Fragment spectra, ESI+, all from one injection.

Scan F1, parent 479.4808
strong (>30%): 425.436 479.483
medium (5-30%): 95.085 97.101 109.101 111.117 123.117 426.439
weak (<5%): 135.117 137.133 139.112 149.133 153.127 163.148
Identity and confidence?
Ion formula probably C32H63O2+. RT 24.1 min.
Peak assignments: m/z 95.085 C7H11+; m/z 97.101 C7H13+; m/z 109.101 C8H13+; m/z 111.117 C8H15+; m/z 123.117 C9H15+; m/z 135.117 C10H15+; m/z 137.133 C10H17+; m/z 139.112 C9H15O+; m/z 149.133 C11H17+; m/z 153.127 C10H17O+; m/z 163.148 C12H19+; m/z 425.436 C28H57O2+ (C4H6 lost); m/z 479.483 C32H63O2+ precursor

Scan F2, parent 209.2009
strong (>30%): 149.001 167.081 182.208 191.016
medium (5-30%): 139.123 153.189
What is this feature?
The ion is C13H25N2+. This scan alone may not settle the call. Much of the strong signal is not assigned to this ion. RT 24.8 min.

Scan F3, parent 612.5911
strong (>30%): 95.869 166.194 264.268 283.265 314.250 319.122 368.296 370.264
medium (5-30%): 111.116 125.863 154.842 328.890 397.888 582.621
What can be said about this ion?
The ion is C38H78NO4+. RT 26.0 min.

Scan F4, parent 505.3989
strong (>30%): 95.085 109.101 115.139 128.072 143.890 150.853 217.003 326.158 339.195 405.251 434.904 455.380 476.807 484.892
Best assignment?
Ion formula probably C30H53N2O4+. This scan alone may not settle the call. RT 24.9 min.

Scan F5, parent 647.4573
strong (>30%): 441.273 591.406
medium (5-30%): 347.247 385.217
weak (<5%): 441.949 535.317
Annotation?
The ion is C42H64O3P+. This scan alone may not settle the call. RT 24.6 min.

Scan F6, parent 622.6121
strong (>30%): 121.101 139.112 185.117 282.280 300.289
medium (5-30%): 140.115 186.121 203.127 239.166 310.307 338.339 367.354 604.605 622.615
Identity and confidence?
The ion is C40H80NO3+. RT 24.4 min.
Peak assignments: m/z 121.101 C9H13+; m/z 139.112 C9H15O+; m/z 185.117 C10H17O3+; m/z 282.280 C18H36NO+; m/z 300.289 C18H38NO2+; m/z 622.615 C40H80NO3+ precursor
Chance of each structure for C40H79NO3 [M+H]+: N-docosanoyl-3-ketodihydrosphingosine, CCCCCCCCCCCCCCCCCCCCCC(=O)NC(CO)C(=O)CCCCCCCCCCCCCCC 19%; not listed 81%

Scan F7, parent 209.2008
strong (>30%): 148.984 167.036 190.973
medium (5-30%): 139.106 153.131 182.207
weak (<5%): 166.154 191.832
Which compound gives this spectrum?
The ion is C13H25N2+. This scan alone may not settle the call. Much of the strong signal is not assigned to this ion. RT 26.0 min.

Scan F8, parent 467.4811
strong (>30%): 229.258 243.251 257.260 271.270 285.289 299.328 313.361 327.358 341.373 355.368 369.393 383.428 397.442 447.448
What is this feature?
Ion formula probably C31H63O2+. This scan alone may not settle the call. Much of the strong signal is not assigned to this ion. RT 25.5 min.

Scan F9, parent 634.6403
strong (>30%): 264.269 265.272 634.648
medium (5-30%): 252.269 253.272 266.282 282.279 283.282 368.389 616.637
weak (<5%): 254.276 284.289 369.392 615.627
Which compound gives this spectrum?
Reads as inorganic or metal-containing ion. This scan alone may not settle the call. RT 25.2 min.

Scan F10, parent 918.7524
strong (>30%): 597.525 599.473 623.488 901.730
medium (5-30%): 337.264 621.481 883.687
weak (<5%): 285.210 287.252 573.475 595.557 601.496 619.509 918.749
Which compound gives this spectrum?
Ion formula probably C59H100NO6+. RT 26.2 min.
Peak assignments: m/z 597.525 C40H69O3+; m/z 901.730 C59H97O6+ (NH3 lost); m/z 918.749 C59H100NO6+ precursor

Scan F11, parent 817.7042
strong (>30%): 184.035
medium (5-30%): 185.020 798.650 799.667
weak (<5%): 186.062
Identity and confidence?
The ion is C47H96N2O6P+. What was isolated is the M+2 isotope of that ion. RT 24.0 min.

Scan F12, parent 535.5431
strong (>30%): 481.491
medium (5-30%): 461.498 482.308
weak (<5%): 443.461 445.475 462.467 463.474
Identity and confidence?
Ion formula probably C36H71O2+. This scan alone may not settle the call. Much of the strong signal is not assigned to this ion. RT 25.8 min.

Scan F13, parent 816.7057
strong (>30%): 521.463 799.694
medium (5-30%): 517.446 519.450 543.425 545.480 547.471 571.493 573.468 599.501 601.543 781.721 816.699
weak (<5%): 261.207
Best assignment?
The ion is C51H94NO6+. RT 26.1 min.

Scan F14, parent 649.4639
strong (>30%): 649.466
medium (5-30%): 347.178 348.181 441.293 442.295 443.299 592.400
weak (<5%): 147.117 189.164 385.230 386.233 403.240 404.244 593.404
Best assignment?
Ion formula probably C42H64O3P+. What was isolated is the M+2 isotope of that ion. RT 24.5 min.

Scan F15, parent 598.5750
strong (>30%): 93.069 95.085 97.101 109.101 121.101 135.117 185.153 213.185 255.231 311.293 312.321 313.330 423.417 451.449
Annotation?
C37H76NO4+; most likely C37H72O4 as [M+NH4]+. No structure assigned. RT 25.7 min.
Peak assignments: m/z 93.069 C7H9+; m/z 95.085 C7H11+; m/z 97.101 C7H13+; m/z 109.101 C8H13+; m/z 121.101 C9H13+; m/z 135.117 C10H15+; m/z 185.153 C11H21O2+; m/z 213.185 C13H25O2+; m/z 255.231 C16H31O2+; m/z 451.449 C30H59O2+ (C7H17NO2 lost)

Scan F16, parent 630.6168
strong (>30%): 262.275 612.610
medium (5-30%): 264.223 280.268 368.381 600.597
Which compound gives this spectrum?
Ion formula probably C42H80NO2+. This scan alone may not settle the call. RT 24.5 min.

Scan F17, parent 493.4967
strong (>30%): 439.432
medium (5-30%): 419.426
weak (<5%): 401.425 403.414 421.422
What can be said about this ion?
Ion formula probably C33H65O2+. This scan alone may not settle the call. Much of the strong signal is not assigned to this ion. RT 24.6 min.

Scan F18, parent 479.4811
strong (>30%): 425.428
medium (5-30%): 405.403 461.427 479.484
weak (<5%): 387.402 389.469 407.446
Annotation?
Ion formula probably C32H63O2+. This ion alone may not settle the call. Much of the strong signal is not assigned to this ion. RT 24.3 min.

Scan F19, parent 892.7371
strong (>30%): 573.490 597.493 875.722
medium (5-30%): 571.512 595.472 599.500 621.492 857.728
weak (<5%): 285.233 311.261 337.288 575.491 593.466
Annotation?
The ion is C57H98NO6+. RT 26.0 min.

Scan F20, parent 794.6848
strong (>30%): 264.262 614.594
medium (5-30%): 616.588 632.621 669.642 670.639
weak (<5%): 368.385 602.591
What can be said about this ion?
The ion is C48H92NO7+. This scan alone may not settle the call. RT 24.3 min.

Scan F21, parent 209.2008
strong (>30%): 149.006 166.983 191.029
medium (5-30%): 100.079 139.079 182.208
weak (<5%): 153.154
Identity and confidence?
The ion is C13H25N2+. This scan alone may not settle the call. Much of the strong signal is not assigned to this ion. RT 25.6 min.

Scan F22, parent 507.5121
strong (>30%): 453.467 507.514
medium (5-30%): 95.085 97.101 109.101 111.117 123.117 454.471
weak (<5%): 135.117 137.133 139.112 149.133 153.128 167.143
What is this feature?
Ion formula probably C34H67O2+. RT 25.0 min.
Peak assignments: m/z 95.085 C7H11+; m/z 97.101 C7H13+; m/z 109.101 C8H13+; m/z 111.117 C8H15+; m/z 123.117 C9H15+; m/z 135.117 C10H15+; m/z 137.133 C10H17+; m/z 139.112 C9H15O+; m/z 149.133 C11H17+; m/z 153.128 C10H17O+; m/z 167.143 C11H19O+; m/z 453.467 C30H61O2+ (C4H6 lost); m/z 507.514 C34H67O2+ precursor

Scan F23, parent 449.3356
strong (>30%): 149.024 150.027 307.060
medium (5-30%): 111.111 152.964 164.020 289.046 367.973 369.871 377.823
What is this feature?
Ion formula probably C26H45N2O4+. This scan alone may not settle the call. RT 24.9 min.

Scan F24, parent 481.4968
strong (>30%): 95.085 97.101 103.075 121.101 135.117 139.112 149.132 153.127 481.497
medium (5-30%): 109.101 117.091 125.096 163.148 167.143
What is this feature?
Ion formula probably C32H65O2+. Class: Fatty Acyls. RT 25.9 min.
Peak assignments: m/z 95.085 C7H11+; m/z 97.101 C7H13+; m/z 103.075 C5H11O2+; m/z 109.101 C8H13+; m/z 117.091 C6H13O2+; m/z 121.101 C9H13+; m/z 125.096 C8H13O+; m/z 135.117 C10H15+; m/z 139.112 C9H15O+; m/z 149.132 C11H17+; m/z 153.127 C10H17O+; m/z 163.148 C12H19+; m/z 167.143 C11H19O+; m/z 481.497 C32H65O2+ precursor

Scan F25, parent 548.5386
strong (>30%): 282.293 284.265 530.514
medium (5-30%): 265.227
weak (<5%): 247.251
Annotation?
The ion is C36H70NO2+. This scan alone may not settle the call. Much of the strong signal is not assigned to this ion. RT 24.6 min.

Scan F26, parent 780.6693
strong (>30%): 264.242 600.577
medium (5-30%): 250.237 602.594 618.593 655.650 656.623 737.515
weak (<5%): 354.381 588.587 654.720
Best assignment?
The ion is C47H90NO7+. This scan alone may not settle the call. RT 23.9 min.

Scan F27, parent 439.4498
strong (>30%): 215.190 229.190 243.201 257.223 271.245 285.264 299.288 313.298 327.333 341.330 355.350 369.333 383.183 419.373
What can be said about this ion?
The ion is C29H59O2+. This scan alone may not settle the call. Much of the strong signal is not assigned to this ion. RT 24.7 min.

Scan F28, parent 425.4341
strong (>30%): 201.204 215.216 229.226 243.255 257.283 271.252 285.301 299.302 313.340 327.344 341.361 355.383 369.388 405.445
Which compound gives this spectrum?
Ion formula probably C28H57O2+. Much of the strong signal is not assigned to this ion. RT 24.1 min.

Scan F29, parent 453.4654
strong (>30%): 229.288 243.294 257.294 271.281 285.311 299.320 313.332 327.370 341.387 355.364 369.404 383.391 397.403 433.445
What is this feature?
Ion formula probably C30H61O2+. Much of the strong signal is not assigned to this ion. RT 25.0 min.

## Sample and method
Sample origin: Homo sapiens
Preparation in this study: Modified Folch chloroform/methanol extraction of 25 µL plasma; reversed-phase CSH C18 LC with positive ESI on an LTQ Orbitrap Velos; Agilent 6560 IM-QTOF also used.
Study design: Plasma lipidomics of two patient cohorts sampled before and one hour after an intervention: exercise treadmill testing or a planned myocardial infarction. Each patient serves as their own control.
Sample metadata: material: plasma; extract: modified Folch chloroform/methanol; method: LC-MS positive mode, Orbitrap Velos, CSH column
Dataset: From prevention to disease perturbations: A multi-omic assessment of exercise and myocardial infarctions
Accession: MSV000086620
